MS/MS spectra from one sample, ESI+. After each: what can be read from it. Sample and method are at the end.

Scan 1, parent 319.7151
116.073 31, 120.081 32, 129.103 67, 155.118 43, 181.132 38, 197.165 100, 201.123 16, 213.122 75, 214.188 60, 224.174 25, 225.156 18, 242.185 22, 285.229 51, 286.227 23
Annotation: No confident formula. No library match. Elutes at 2.7 min.

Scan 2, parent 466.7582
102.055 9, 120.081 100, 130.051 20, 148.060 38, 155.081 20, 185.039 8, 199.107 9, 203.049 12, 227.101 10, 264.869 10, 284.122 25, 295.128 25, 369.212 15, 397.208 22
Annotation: Low-mass fragments fit 130.051 C5H8NO3+, 120.081 C8H10N+, 102.055 C4H8NO2+. No confident formula. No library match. Elutes at 3.3 min.

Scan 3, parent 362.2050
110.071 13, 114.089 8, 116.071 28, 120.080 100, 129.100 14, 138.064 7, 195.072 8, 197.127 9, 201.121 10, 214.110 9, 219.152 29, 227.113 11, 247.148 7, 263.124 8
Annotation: Low-mass fragments fit 116.071 C5H10NO2+, 110.071 C5H8N3+. No confident formula. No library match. Elutes at 2.8 min.

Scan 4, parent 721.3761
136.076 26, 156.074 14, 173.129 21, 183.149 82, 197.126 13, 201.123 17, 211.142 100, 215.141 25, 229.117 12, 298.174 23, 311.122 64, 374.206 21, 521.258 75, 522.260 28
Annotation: Low-mass fragments fit 173.129 C8H17N2O2+, 136.076 C8H10NO+. No confident formula. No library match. Elutes at 3.0 min.

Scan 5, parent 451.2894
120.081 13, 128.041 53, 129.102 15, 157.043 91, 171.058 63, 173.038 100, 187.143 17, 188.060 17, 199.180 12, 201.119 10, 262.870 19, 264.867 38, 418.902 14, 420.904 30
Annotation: Low-mass fragments fit 129.102 C6H13N2O+, 120.081 C8H10N+. No confident formula. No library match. Elutes at 3.2 min.

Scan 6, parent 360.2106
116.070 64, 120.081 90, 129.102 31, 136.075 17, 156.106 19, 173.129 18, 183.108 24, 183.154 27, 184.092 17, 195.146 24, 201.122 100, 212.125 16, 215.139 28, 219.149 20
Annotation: Low-mass fragments fit 173.129 C8H17N2O2+, 129.102 C6H13N2O+, 120.081 C8H10N+. No confident formula. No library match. Elutes at 2.9 min.

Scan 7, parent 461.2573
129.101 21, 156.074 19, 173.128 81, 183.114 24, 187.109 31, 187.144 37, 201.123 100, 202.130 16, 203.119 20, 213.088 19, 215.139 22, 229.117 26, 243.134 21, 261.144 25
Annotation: Low-mass fragments fit 173.128 C8H17N2O2+. No confident formula. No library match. Elutes at 2.7 min.

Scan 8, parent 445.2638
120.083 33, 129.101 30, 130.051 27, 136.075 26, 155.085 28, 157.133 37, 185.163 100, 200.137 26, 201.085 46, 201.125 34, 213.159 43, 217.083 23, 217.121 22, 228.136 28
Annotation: No confident formula. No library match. Elutes at 2.5 min.

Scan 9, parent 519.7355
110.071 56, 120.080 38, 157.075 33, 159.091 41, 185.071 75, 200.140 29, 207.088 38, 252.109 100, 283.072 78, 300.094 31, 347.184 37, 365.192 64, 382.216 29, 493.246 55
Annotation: Low-mass fragments fit 110.071 C5H8N3+. No confident formula. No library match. Elutes at 3.3 min.

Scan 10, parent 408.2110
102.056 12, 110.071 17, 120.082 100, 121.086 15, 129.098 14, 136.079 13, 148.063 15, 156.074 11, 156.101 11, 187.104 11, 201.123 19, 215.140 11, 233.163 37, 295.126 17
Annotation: Low-mass fragments fit 110.071 C5H8N3+. No confident formula. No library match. Elutes at 2.5 min.

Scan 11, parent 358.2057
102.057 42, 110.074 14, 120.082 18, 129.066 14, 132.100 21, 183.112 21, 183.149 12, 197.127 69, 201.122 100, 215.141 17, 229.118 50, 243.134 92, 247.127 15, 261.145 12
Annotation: Low-mass fragments fit 129.066 C5H9N2O2+. No confident formula. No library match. Elutes at 2.6 min.

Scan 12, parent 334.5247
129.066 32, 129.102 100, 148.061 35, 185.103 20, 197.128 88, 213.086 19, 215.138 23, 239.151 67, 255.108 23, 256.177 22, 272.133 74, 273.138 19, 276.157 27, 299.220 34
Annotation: Low-mass fragments fit 129.102 C6H13N2O+, 129.066 C5H9N2O2+. No confident formula. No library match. Elutes at 2.5 min.

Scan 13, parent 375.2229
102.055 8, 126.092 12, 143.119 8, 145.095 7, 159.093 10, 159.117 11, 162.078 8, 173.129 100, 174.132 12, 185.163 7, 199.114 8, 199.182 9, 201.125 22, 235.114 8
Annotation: Low-mass fragments fit 173.129 C8H17N2O2+, 162.078 C7H8N5+, 159.117 C12H15+, 102.055 C4H8NO2+. No confident formula. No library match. Elutes at 1.4 min.

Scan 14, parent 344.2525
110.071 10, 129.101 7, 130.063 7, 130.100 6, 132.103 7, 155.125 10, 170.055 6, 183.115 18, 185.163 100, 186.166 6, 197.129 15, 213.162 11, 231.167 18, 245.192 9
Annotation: Low-mass fragments fit 132.103 C6H14NO2+, 110.071 C5H8N3+. No confident formula. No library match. Elutes at 3.1 min.

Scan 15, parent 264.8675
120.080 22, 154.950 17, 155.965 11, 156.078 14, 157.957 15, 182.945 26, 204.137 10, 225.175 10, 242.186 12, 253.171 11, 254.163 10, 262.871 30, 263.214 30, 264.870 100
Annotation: No confident formula. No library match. Elutes at 2.2 min.

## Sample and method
Organism listed for the study: Coral
Instrument: Q Exactive
Dataset: Coral Organelles
